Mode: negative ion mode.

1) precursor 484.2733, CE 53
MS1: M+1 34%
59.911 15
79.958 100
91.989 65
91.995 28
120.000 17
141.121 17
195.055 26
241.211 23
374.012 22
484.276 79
Best ion formula, uncertain: C25H42NO6S-. A better scan would help confirm this. Retention 4.1 min.

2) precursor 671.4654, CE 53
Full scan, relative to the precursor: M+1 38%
51.985 13
54.001 11
78.959 75 O3P-
91.991 100
128.876 16
360.858 18
624.581 18
Best ion formula, uncertain: C37H68O8P-. Retention 4.1 min.

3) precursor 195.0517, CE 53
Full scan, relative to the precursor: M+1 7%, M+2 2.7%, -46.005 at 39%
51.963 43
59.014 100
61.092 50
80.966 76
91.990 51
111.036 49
Best ion formula, uncertain: C6H11O7-. A better scan would help confirm this. Much of the strong signal is not assigned to this ion. Retention 4.2 min.

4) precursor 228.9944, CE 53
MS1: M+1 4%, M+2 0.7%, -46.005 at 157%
68.996 100 CF3- (C3H3F3O4 lost)
112.987 29
182.990 7 C3HF6O2- (CH2O2 lost)
Best ion formula, uncertain: C4H3F6O4-. Retention 4.3 min.

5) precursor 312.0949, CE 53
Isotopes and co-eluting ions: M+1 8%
91.991 61
107.037 39 C6H5NO-•
134.049 100 C7H6N2O-•
188.920 31
198.005 35 C7H4NO6- (C4H10N4 lost)
Best ion formula, uncertain: C11H14N5O6-. Retention 4.3 min.
Chance of each structure for C10H13N5O4 [M+HCOO]-: Adenosine, Nc1ncnc2c1ncn2C1OC(CO)C(O)C1O (30%); not listed (70%)

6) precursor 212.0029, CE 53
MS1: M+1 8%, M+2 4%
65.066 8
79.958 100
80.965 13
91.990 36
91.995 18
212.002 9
Likely inorganic or metal-containing ion. Retention 4.3 min.

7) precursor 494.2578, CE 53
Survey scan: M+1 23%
54.920 3
79.958 100
80.966 7 HO3S-
91.991 20
106.982 5
179.059 4
414.114 5
428.081 5
494.259 63 C26H40NO6S- (precursor)
Ion C26H40NO6S-, likely [M-H]- of C26H41NO6S; structure open. Class: Steroids and steroid derivatives. Retention 4.4 min.
Chance of each structure for C26H41NO6S [M-H]-: CC(=CCC(=O)NCCS(=O)(=O)O)C1CCC2C3C(O)CC4CC(=O)CCC4(C)C3CCC12C (6%); CC(CCC(=O)NCCS(=O)(=O)O)C1CCC2C3C=CC4CC(=O)CCC4(C)C3CC(O)C12C (in silico) (4%); not listed (90%)

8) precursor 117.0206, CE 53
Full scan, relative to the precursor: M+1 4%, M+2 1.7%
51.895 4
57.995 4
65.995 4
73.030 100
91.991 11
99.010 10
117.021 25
Best ion formula, uncertain: C5HN4-. This ion alone may not settle the call. Retention 4.5 min.

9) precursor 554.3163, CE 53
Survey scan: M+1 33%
79.958 100
80.965 11 HO3S-
91.989 4
106.982 7
124.009 3
554.317 69 C29H48NO7S- (precursor)
Ion C29H48NO7S-, likely [M-H]- of C29H49NO7S; structure open. Class: Steroids and steroid derivatives. A better scan would help confirm this. Retention 4.5 min.

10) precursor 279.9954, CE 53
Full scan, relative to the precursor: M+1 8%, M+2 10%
63.963 18
79.873 10
79.958 100
92.051 51 C6H6N- (C2H4O6S2 lost)
120.047 53
200.003 37 C7H6NO4S- (CH4O2S lost)
279.995 26 C8H10NO6S2- (precursor)
Best ion formula, uncertain: C8H10NO6S2-. Retention 4.5 min.

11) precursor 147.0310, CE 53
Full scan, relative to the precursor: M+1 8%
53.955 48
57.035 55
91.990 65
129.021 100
Best ion formula, uncertain: C5H7O5-. Retention 4.5 min.

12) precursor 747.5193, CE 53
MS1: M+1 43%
78.960 100 O3P-
152.997 4
255.235 11
281.249 18 C18H33O2-
732.269 3
747.521 29 C40H76O10P- (precursor)
Probably PA 36:1, C39H75O8P, as [M+HCOO]-. A better scan would help confirm this. Retention 4.6 min.

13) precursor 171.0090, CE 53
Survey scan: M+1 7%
65.015 32 C3HN2- (C2H3ClN2O lost)
66.010 14
86.104 14
91.992 22
92.026 100 C4H2N3- (CH2ClNO lost)
135.033 62
Ion C5H4ClN4O-, likely [M-H]- of C5H5ClN4O; structure open. Retention 4.6 min.
Chance of each structure for C5H5ClN4O [M-H]-: 6-amino-2-chloropyrimidine-4-carboxamide, NC(=O)c1cc(N)nc(Cl)n1 (12%); not listed (88%)

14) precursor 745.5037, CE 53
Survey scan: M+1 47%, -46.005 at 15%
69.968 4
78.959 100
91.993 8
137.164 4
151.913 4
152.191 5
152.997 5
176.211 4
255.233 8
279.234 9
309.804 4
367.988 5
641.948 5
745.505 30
Formula candidates: C40H74O10P- (score 0.51, explains 48%). Assuming C40H74O10P-: peaks explained: 279.234 C18H31O2-, 255.233 C16H31O2-, 152.997 C3H6O5P-, 78.959 O3P-. Retention 4.6 min.

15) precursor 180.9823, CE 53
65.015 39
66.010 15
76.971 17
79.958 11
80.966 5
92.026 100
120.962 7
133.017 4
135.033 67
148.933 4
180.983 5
Likely inorganic or metal-containing ion. A better scan would help confirm this. The spectrum may be mixed. Retention 4.6 min.

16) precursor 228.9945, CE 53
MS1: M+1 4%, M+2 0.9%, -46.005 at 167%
68.996 100 CF3- (C3H3F3O4 lost)
112.987 30
182.990 8 C3HF6O2- (CH2O2 lost)
Best ion formula, uncertain: C4H3F6O4-. Retention 4.7 min.

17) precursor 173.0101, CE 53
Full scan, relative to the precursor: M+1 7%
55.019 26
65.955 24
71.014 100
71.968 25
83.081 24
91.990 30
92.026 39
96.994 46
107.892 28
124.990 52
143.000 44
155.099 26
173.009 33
Ion C6H5O6-, likely [M-H]- of C6H6O6; structure open. Retention 4.7 min.

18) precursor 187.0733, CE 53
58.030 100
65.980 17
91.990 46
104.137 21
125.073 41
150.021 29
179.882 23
Neutral losses: C5H7NO3 to 58.030. Small ions: 58.030 C2H4NO-. The spectrum may be mixed. Retention 4.7 min.

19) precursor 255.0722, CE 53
59.014 19 C2H3O2- (C6H12O7 lost)
71.014 17 C3H3O2- (C5H12O7 lost)
72.993 6 C2HO3- (C6H14O6 lost)
87.009 100 C3H3O3- (C5H12O6 lost)
96.961 4
105.021 8
115.005 27
175.026 35 C6H7O6- (C2H8O3 lost)
Best ion formula, uncertain: C8H15O9-. The spectrum may be mixed. Retention 4.7 min.

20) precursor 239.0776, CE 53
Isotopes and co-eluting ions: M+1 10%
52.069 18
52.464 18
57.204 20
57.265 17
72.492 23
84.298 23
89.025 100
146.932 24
Best ion formula, uncertain: C8H15O8-. A better scan would help confirm this. Much of the strong signal is not assigned to this ion. Retention 4.7 min.

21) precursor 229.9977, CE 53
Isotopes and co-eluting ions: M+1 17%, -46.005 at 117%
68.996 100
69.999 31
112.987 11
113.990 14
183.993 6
Best ion formula, uncertain: C4H3F6O4-. The selected precursor is its M+1 isotope peak. Retention 4.8 min.

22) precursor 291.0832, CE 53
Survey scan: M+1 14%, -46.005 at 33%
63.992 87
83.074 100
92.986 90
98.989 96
Best ion formula, uncertain: C10H15N2O8-. A better scan would help confirm this. Much of the strong signal is not assigned to this ion. Retention 4.8 min.

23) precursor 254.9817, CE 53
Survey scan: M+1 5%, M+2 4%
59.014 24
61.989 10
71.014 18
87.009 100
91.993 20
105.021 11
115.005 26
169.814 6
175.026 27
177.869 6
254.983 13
Neutral losses: SO3 to 175.026. Small ions: 71.014 C3H3O2-, 59.014 C2H3O2-. Retention 4.8 min.

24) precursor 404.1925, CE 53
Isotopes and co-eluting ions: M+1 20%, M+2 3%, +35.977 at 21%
59.014 25 C2H3O2-
73.932 7
74.025 100 C2H4NO2-
244.035 10
247.302 8
269.764 7
404.194 53 C18H30NO9- (precursor)
Best ion formula, uncertain: C18H30NO9-. Retention 4.9 min.

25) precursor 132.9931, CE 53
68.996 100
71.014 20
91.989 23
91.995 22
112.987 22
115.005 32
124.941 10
Small ions: 71.014 C3H3O2-. The spectrum may be mixed. Retention 4.9 min.

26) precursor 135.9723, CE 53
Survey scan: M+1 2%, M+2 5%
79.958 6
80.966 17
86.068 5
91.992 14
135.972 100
Likely inorganic or metal-containing ion. A better scan would help confirm this. Retention 4.9 min.

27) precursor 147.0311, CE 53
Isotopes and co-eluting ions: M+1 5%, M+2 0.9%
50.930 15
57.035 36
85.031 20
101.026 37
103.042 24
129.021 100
Neutral losses: H2O to 129.021, CO2 to 103.042, CH2O2 to 101.026. Small ions: 57.035 C3H5O-. Retention 4.9 min.

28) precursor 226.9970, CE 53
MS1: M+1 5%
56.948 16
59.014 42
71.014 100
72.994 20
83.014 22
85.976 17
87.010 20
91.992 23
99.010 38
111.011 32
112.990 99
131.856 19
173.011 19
Small ions: 72.994 C2HO3-, 71.014 C3H3O2-, 59.014 C2H3O2-. Retention 5.0 min.

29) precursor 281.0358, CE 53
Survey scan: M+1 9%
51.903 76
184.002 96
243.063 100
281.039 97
Best ion formula, uncertain: C9H12ClN2O6-. The selected precursor is its M+2 isotope peak. Retention 5.0 min.

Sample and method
Acquired on: Thermo Q Exactive Orbitrap
Run type: pooled QC
This injection: treatment group: Quality Control; material: Duodenum; sample source: Quality Control; chromatography: HILIC; Merck SeQuant ZIC-HILIC (150 x 2.1 mm, 5 µm)
Dataset: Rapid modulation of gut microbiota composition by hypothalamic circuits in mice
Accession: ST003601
